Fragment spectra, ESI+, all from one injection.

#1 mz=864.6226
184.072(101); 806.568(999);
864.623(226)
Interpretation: Tentative composition C46H88NO13+. What was isolated is the M+2 isotope of that ion. RT = 6.1 min

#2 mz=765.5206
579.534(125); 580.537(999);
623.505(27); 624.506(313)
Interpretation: Tentative composition C43H75NO8P+. What was isolated is the M+1 isotope of that ion. RT = 6.3 min

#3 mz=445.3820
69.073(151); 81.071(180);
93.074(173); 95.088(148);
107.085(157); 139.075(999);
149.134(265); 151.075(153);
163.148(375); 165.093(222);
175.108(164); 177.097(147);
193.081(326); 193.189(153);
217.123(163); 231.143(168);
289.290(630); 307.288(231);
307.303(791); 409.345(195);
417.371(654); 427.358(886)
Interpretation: By mass alone: 163.148 C12H19+, 107.085 C8H11+. RT = 6.8 min

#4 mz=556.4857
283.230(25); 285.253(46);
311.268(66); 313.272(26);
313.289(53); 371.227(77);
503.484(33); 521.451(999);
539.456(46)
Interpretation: Candidate ion formulas, none certain: C32H66N3O2S+ (score 0.19, explains 67%). Neutral losses: H2O + NH3 to 521.451. RT = 7.0 min

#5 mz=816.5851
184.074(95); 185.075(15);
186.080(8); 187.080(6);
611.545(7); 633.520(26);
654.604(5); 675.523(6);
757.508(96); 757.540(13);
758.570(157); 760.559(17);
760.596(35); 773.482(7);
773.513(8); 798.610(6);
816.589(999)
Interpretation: Tentative composition C46H84NNaO7P+. RT = 7.2 min

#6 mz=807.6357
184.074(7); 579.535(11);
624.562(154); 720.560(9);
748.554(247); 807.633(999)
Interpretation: Composition C45H89N2NaO6P+; not identified further. RT = 7.2 min

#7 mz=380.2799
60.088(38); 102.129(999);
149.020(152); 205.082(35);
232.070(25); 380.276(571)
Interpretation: Candidate ion formulas, none certain: C22H38NO4+ (score 0.23, explains 49%). By mass alone: 102.129 C6H16N+. RT = 7.5 min

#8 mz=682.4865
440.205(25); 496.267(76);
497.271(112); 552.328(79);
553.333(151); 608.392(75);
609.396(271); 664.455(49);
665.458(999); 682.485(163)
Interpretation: Tentative composition C42H67NO4P+. What was isolated is the M+2 isotope of that ion. RT = 7.6 min

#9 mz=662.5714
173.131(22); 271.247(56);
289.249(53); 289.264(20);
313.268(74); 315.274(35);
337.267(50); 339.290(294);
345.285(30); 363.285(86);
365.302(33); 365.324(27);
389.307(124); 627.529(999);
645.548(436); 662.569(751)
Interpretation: Tentative composition C41H76NO5+. This scan alone may not settle the call. RT = 7.9 min

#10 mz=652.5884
264.270(57); 265.287(33);
266.281(70); 301.139(79);
337.273(42) C21H37O3+; 339.289(157) C21H39O3+;
339.303(83) C25H39+; 353.303(102) C22H41O3+;
355.325(68); 599.597(33);
603.580(56); 616.615(34);
616.636(22); 617.342(34);
617.496(34); 617.548(999) C40H73O4+ (H2O + NH3 lost);
634.583(23); 634.635(217);
634.668(34); 635.558(68) C40H75O5+ (NH3 lost);
635.608(114); 652.597(396)
Interpretation: C40H78NO5+; most likely C40H74O5 as [M+NH4]+. No structure assigned. This scan alone may not settle the call. RT = 8.3 min

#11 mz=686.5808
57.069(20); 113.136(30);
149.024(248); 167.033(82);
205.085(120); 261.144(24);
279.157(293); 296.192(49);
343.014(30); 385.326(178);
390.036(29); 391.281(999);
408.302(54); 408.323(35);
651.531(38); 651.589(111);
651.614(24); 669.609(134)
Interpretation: Tentative composition C42H81KNO3+. This ion alone may not settle the call. RT = 8.5 min

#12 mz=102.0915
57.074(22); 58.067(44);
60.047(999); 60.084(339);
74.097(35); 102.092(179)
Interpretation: Tentative composition C5H12NO+. RT = 8.5 min

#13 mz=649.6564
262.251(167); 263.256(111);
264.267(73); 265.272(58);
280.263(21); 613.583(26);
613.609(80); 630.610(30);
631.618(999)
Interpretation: Tentative composition C42H85N2O2+. This ion alone may not settle the call. Some main peaks are unassigned, so the spectrum may be mixed. RT = 8.6 min

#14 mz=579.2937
301.140(999) C16H22NaO4+; 579.292(211) precursor
Interpretation: Tentative composition C32H44NaO8+. This scan alone may not settle the call. RT = 8.7 min

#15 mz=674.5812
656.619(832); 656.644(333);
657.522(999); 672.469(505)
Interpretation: Tentative composition C41H81KNO3+. This ion alone may not settle the call. RT = 8.7 min

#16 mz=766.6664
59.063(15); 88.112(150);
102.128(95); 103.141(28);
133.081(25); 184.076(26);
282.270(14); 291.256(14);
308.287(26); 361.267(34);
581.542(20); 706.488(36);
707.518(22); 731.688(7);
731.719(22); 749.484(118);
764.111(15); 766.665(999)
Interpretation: By mass alone: 102.128 C6H16N+, 88.112 C5H14N+. RT = 8.8 min

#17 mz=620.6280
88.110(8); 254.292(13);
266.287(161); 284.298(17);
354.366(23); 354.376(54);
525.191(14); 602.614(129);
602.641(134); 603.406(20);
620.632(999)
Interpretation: Tentative composition C41H82NO2+. This scan alone may not settle the call. RT = 8.8 min

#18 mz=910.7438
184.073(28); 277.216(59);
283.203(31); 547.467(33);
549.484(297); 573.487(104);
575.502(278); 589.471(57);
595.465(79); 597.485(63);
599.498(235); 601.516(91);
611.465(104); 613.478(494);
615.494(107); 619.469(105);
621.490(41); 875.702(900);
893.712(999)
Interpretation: Composition C55H101NNaO7+; not identified further. This ion alone may not settle the call. RT = 9.0 min

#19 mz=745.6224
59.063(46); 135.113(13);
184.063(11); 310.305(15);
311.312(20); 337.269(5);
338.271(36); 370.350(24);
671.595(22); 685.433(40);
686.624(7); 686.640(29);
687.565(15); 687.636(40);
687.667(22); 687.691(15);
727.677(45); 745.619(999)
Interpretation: Composition C49H81N2O3+; not identified further. This ion alone may not settle the call. RT = 9.0 min

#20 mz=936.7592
291.213(26); 309.222(64) C22H29O+;
313.273(24); 573.482(32);
575.499(668); 591.490(21);
597.485(28); 599.503(79) C39H67O4+;
601.514(65); 615.498(41) C39H67O5+;
617.458(36); 619.479(36);
619.526(23); 621.494(54);
623.502(29); 625.518(28);
639.494(39); 645.480(85);
901.721(999) C59H97O6+ (H2O + NH3 lost); 918.743(34);
919.734(178) C59H99O7+ (NH3 lost)
Interpretation: Tentative composition C59H102NO7+. RT = 9.1 min

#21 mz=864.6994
337.270(55); 543.432(57);
545.454(108) C35H61O4+; 549.484(276);
551.500(147) C35H67O4+; 563.463(46);
565.483(805) C35H65O5+; 567.442(171) C37H59O4+;
569.455(288) C37H61O4+; 571.470(208) C37H63O4+;
573.487(50) C37H65O4+; 577.516(522) C37H69O4+;
591.493(999); 593.456(80) C39H61O4+;
593.511(142) C37H69O5+; 595.474(102) C39H63O4+;
597.480(81); 599.513(45);
619.522(199); 829.703(53);
847.689(324); 847.733(264)
Interpretation: Composition C55H94NO6+; not identified further. RT = 9.4 min

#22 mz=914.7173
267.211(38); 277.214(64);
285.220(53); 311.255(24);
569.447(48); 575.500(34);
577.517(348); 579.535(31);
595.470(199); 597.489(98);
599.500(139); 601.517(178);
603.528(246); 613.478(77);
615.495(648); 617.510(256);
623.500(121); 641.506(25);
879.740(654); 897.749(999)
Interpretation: Tentative composition C59H96NO6+. RT = 9.5 min

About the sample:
Run type: pooled QC
Method: positive mode QTOF
Dataset: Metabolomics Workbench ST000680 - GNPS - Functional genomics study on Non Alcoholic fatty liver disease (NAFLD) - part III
